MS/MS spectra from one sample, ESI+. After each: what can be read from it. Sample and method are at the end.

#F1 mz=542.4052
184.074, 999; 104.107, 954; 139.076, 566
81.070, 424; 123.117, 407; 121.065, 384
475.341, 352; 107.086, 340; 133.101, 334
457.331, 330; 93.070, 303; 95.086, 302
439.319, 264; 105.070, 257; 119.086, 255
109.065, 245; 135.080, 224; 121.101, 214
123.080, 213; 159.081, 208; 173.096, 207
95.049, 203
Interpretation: Fragments with one fitting formula: 139.076 C8H11O2+, 135.080 C9H11O+, 133.101 C10H13+, 123.117 C9H15+, 123.080 C8H11O+, 121.101 C9H13+, 121.065 C8H9O+, 119.086 C9H11+, 109.065 C7H9O+, 107.086 C8H11+, 105.070 C8H9+, 104.107 C5H14NO+, 95.086 C7H11+, 95.049 C6H7O+, 93.070 C7H9+, 81.070 C6H9+. No confident formula. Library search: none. RT 578 s.

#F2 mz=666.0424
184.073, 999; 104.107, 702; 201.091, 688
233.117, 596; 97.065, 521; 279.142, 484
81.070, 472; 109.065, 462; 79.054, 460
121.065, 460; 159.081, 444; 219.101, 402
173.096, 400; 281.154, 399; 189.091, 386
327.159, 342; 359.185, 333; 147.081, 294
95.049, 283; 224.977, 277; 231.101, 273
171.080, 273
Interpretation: Fragments with one fitting formula: 121.065 C8H9O+, 109.065 C7H9O+, 104.107 C5H14NO+, 97.065 C6H9O+, 95.049 C6H7O+, 81.070 C6H9+, 79.054 C6H7+. No confident formula. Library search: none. RT 579 s.

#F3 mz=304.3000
304.300, 999 = C21H38N+ precursor; 91.054, 469 = C7H7+; 212.237, 280 = C14H30N+ (C7H8 lost)
Interpretation: Benzododecinium, CCCCCCCCCCCC[N+](C)(C)Cc1ccccc1 or a close isomer (C21H38N, [M]+). Class: Benzene and substituted derivatives. RT 581 s.
Candidates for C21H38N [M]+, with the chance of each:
- Benzododecinium, CCCCCCCCCCCC[N+](C)(C)Cc1ccccc1 0.97
- not listed 0.03

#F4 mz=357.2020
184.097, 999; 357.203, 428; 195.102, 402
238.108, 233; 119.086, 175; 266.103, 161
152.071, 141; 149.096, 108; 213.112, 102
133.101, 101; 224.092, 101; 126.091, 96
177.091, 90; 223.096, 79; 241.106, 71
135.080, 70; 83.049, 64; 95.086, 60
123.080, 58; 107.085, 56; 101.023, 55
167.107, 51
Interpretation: Formula candidates: C17H29N2O6+ (91% of fragment height). If C17H29N2O6+: assigned ions: 241.106 C12H17O5+, 238.108 C12H16NO4+, 224.092 C11H14NO4+, 223.096 C12H15O4+, 213.112 C11H17O4+, 195.102 C11H15O3+, 184.097 C9H14NO3+, 177.091 C11H13O2+, 167.107 C10H15O2+, 152.071 C8H10NO2+, 149.096 C10H13O+, 135.080 C9H11O+, 133.101 C10H13+, 126.091 C7H12NO+, 123.080 C8H11O+, 119.086 C9H11+, 107.085 C8H11+, 101.023 C4H5O3+, 95.086 C7H11+, 83.049 C5H7O+. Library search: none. RT 586 s.

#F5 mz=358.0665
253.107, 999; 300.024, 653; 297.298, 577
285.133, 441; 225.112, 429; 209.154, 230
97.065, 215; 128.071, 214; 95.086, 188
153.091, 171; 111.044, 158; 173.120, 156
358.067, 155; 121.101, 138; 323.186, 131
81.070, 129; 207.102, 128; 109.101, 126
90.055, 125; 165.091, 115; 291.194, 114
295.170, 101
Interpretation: Fragments with one fitting formula: 153.091 C9H13O2+, 128.071 C6H10NO2+, 121.101 C9H13+, 111.044 C6H7O2+, 109.101 C8H13+, 97.065 C6H9O+, 95.086 C7H11+, 90.055 C3H8NO2+, 81.070 C6H9+. No confident formula. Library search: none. RT 588 s.

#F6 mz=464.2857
115.075, 999 = C6H11O2+; 129.018, 294 = C5H5O4+; 185.081, 223 = C9H13O4+
95.086, 222 = C7H11+; 109.101, 215 = C8H13+; 301.165, 213 = C15H25O6+
155.106, 206 = C9H15O2+; 129.055, 191 = C6H9O3+; 133.101, 178 = C10H13+
111.044, 171 = C6H7O2+; 157.014, 168 = C6H5O5+; 107.085, 167 = C8H11+
101.060, 166 = C5H9O2+; 95.049, 164 = C6H7O+; 145.101, 152 = C11H13+
85.065, 145 = C5H9O+; 109.065, 142 = C7H9O+; 97.065, 142 = C6H9O+
287.149, 132 = C14H23O6+; 83.049, 129 = C5H7O+; 383.245, 127
93.070, 127 = C7H9+
Interpretation: Tentative composition C22H42NO9+. RT 592 s.

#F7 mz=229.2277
130.159, 999 = C8H20N+ (C5H9NO lost); 229.227, 208 = C13H29N2O+ precursor; 211.127, 149
95.086, 112 = C7H11+; 81.070, 95 = C6H9+; 215.165, 90
156.139, 80 = C9H18NO+ (C4H11N lost); 109.065, 56 = C7H9O+; 183.117, 53
201.127, 47; 119.086, 47 = C9H11+; 109.101, 42 = C8H13+
169.100, 41; 133.101, 39; 211.109, 37
211.145, 36; 107.086, 35; 83.086, 34
161.132, 34; 79.054, 33; 123.081, 32
151.148, 32
Interpretation: Likely formula C13H28N2O ([M+H]+, ion C13H29N2O+). This scan alone may not settle the call. RT 592 s.
Candidates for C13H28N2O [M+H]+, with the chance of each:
- 1,1,3-tributylurea, CCCCNC(=O)N(CCCC)CCCC 0.20
- not listed 0.80

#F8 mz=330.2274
330.228, 999 = C17H32NO5+ precursor; 253.143, 230 = C14H21O4+ (C3H11NO lost); 155.107, 224 = C9H15O2+
141.127, 194 = C9H17O+; 225.148, 99 = C13H21O3+; 295.227, 96
267.159, 84 = C15H23O4+ (C2H9NO lost); 95.086, 82 = C7H11+; 167.107, 82 = C10H15O2+
109.101, 81 = C8H13+; 137.097, 67 = C9H13O+; 211.133, 66 = C12H19O3+
285.168, 58; 169.086, 54 = C9H13O3+; 123.117, 48 = C9H15+
141.091, 45 = C8H13O2+; 263.166, 35; 109.065, 35 = C7H9O+
119.085, 34 = C9H11+; 111.080, 33 = C7H11O+; 207.138, 33
277.216, 32
Interpretation: Likely formula C17H28O5 ([M+NH4]+, ion C17H32NO5+). RT 593 s.

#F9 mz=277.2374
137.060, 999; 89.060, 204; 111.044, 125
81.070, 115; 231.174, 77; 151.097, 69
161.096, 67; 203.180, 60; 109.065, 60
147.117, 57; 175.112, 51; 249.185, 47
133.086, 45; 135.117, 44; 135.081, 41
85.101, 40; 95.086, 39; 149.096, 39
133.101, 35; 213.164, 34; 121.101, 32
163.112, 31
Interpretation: Likely formula C15H32O4 ([M+H]+, ion C15H33O4+). RT 594 s.

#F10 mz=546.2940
285.243, 999 = C17H33O3+; 211.206, 234 = C14H27O+; 95.086, 159 = C7H11+
303.253, 104 = C17H35O4+; 109.101, 102 = C8H13+; 81.070, 90 = C6H9+
85.101, 78 = C6H13+; 229.216, 64 = C14H29O2+; 123.117, 60 = C9H15+
97.101, 51 = C7H13+; 111.117, 51 = C8H15+; 83.086, 42 = C6H11+
511.258, 39; 137.133, 35; 191.001, 23
Interpretation: Tentatively the lipid SQMG 14:0 (C23H44O11S, [M+NH4]+). RT 594 s.

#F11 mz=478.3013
259.154, 999 = C13H23O5+; 125.096, 378 = C8H13O+; 203.128, 296 = C10H19O4+
443.264, 270 = C23H39O8+ (H2O + NH3 lost); 97.101, 215 = C7H13+; 227.128, 201 = C12H19O4+
189.112, 199 = C9H17O4+; 171.102, 119 = C9H15O3+; 107.086, 106 = C8H11+
135.080, 88 = C9H11O+; 153.091, 84 = C9H13O2+; 83.086, 44 = C6H11+
185.117, 43 = C10H17O3+; 79.054, 30; 157.122, 29
429.250, 26; 81.070, 25; 93.070, 24
Interpretation: Tentative composition C23H44NO9+. RT 595 s.

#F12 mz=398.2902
219.138, 999; 321.206, 462 = C19H29O4+ (C3H11NO lost); 205.122, 382 = C13H17O2+
303.195, 351 = C19H27O3+ (C3H13NO2 lost); 149.097, 195 = C10H13O+; 121.101, 112 = C9H13+
95.086, 101 = C7H11+; 133.101, 101 = C10H13+; 349.201, 94
179.107, 85 = C11H15O2+; 81.070, 82 = C6H9+; 147.117, 81 = C11H15+
243.174, 80; 119.085, 77 = C9H11+; 109.101, 76 = C8H13+
289.181, 75; 123.117, 75 = C9H15+; 107.085, 73 = C8H11+
381.225, 72; 99.044, 71 = C5H7O2+; 85.065, 71 = C5H9O+
137.096, 70 = C9H13O+
Interpretation: Likely formula C22H36O5 ([M+NH4]+, ion C22H40NO5+). This scan alone may not settle the call. RT 599 s.

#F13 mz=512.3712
104.107, 999 = C5H14NO+; 453.283, 512; 512.373, 279 = C25H55NO7P+ precursor
184.074, 136 = C5H15NO4P+; 86.097, 102 = C5H12N+; 107.086, 68 = C8H11+
109.101, 60 = C8H13+; 125.000, 59 = C2H6O4P+; 95.086, 54 = C7H11+
81.070, 49 = C6H9+; 135.080, 47 = C9H11O+; 119.086, 46 = C9H11+
121.101, 43 = C9H13+; 105.070, 42 = C8H9+; 93.070, 40 = C7H9+
90.055, 36; 85.065, 36; 161.096, 36
97.065, 35; 109.065, 35; 145.101, 32
173.096, 32
Interpretation: Likely formula C25H54NO7P ([M+H]+, ion C25H55NO7P+). Class: Glycerophospholipids. RT 600 s.
Candidates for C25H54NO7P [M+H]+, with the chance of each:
- 1-O-(2-methoxyhexadecyl)-glycerol-3-phosphocholine, CCCCCCCCCCCCCCC(COCC(O)COP(=O)([O-])OCC[N+](C)(C)C)OC 0.23
- not listed 0.77

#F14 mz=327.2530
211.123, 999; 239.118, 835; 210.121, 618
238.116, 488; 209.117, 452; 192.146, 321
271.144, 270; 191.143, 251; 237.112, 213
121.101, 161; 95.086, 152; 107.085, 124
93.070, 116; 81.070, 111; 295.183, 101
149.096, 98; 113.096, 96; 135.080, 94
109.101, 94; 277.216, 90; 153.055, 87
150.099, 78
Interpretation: Likely formula C19H34O4 ([M+H]+, ion C19H35O4+). Much of the strong signal is not assigned to this ion. RT 600 s.

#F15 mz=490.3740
490.374, 999 = C26H52NO7+ precursor; 104.107, 941 = C5H14NO+; 132.102, 192 = C6H14NO2+
86.097, 36
Interpretation: [M+H]+ of C26H51NO7; probably LDGCC 16:0, CCCCCCCCCCCCCCCC(=O)OCC(O)COC(OCC[N+](C)(C)C)C(=O)[O-] or a near isomer. RT 600 s.
Candidates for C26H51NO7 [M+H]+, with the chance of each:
- LDGCC 16:0, CCCCCCCCCCCCCCCC(=O)OCC(O)COC(OCC[N+](C)(C)C)C(=O)[O-] 0.84
- not listed 0.16

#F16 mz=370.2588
237.112, 999; 209.117, 664 = C12H17O3+; 325.201, 432 = C18H29O5+ (C2H7N lost)
269.138, 379 = C14H21O5+; 293.175, 227 = C17H25O4+ (C3H11NO lost); 219.138, 78
153.055, 32; 181.050, 29; 251.128, 26
191.107, 24
Interpretation: Tentative composition C20H36NO5+. RT 601 s.

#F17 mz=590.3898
590.391, 999 = C30H56NO10+ precursor; 104.107, 881; 132.102, 247
86.097, 46; 472.363, 38 = C26H50NO6+; 95.086, 29
81.070, 24; 107.086, 21; 93.070, 21
Interpretation: Tentative composition C30H56NO10+. This scan alone may not settle the call. RT 603 s.

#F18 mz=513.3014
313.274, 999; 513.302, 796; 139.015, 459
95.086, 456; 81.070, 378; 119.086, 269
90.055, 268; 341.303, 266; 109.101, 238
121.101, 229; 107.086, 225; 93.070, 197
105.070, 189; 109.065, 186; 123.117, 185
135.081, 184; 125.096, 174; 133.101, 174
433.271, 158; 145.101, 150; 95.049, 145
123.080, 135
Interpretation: Fragments with one fitting formula: 145.101 C11H13+, 135.081 C9H11O+, 133.101 C10H13+, 125.096 C8H13O+, 123.117 C9H15+, 121.101 C9H13+, 119.086 C9H11+, 109.101 C8H13+, 109.065 C7H9O+, 107.086 C8H11+, 105.070 C8H9+, 95.086 C7H11+, 95.049 C6H7O+, 93.070 C7H9+, 90.055 C3H8NO2+, 81.070 C6H9+. No confident formula. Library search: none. RT 605 s.

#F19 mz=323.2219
291.195, 999 = C18H27O3+ (CH4O lost); 149.096, 313 = C10H13O+; 291.160, 168
263.164, 161 = C16H23O3+ (C3H8O lost); 121.101, 118 = C9H13+; 181.122, 104 = C11H17O2+
109.101, 103 = C8H13+; 163.112, 98 = C11H15O+; 137.096, 94 = C9H13O+
323.221, 92 = C19H31O4+ precursor; 93.070, 71 = C7H9+; 173.117, 66 = C9H17O3+
95.086, 64 = C7H11+; 165.091, 62 = C10H13O2+; 153.127, 58 = C10H17O+
107.086, 57 = C8H11+; 119.086, 57 = C9H11+; 155.107, 51 = C9H15O2+
151.112, 44 = C10H15O+; 81.070, 38; 109.065, 37
273.185, 33
Interpretation: Tentatively the lipid FA 18:4;O2 methyl ester (C19H30O4, [M+H]+). RT 605 s.

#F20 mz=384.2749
316.186, 999; 102.091, 681; 321.242, 359 = C20H33O3+ (CH5NO2 lost)
283.264, 288 = C18H35O2+; 90.055, 234; 85.101, 214 = C6H13+
95.086, 184 = C7H11+; 309.280, 181; 339.253, 149 = C20H35O4+ (CH3NO lost)
331.262, 146; 81.070, 131 = C6H9+; 242.139, 128 = C12H20NO4+
113.096, 124 = C7H13O+; 175.148, 122 = C13H19+; 349.274, 118
83.086, 117 = C6H11+; 209.154, 108 = C13H21O2+; 195.138, 106 = C12H19O2+
301.252, 104; 109.101, 103 = C8H13+; 121.101, 93 = C9H13+
277.216, 87 = C18H29O2+
Interpretation: The ion is C21H38NO5+. This scan alone may not settle the call. RT 606 s.

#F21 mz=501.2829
117.055, 999 = C5H9O3+; 329.269, 272 = C19H37O4+; 155.010, 123 = C3H8O5P+
253.047, 85 = C8H14O7P+; 98.984, 72 = H4O4P+; 311.259, 64 = C19H35O3+
197.021, 51 = C5H10O6P+; 173.021, 42 = C3H10O6P+; 121.101, 22
107.085, 21; 247.059, 21; 95.086, 20
Interpretation: Tentatively the lipid LPG 16:0;O (C22H45O10P, [M+H]+). RT 608 s.

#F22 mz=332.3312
332.331, 999 = C23H42N+ precursor; 91.054, 382 = C7H7+; 240.269, 252 = C16H34N+ (C7H8 lost)
Interpretation: Benzyl-dimethyl-tetradecylammonium, CCCCCCCCCCCCCC[N+](C)(C)Cc1ccccc1 or a close isomer (C23H42N, [M]+). Class: Benzene and substituted derivatives. RT 609 s.
Candidates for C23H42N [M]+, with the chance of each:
- Benzyl-dimethyl-tetradecylammonium, CCCCCCCCCCCCCC[N+](C)(C)Cc1ccccc1 0.97
- not listed 0.03

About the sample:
Source given for the study: Ocean Environmental Samples
Instrument: Q Exactive
Method: Q Exactive LC-MS
Data set: 220420 PlumesBlooms EnvMetabOrbi
Tags: Ocean
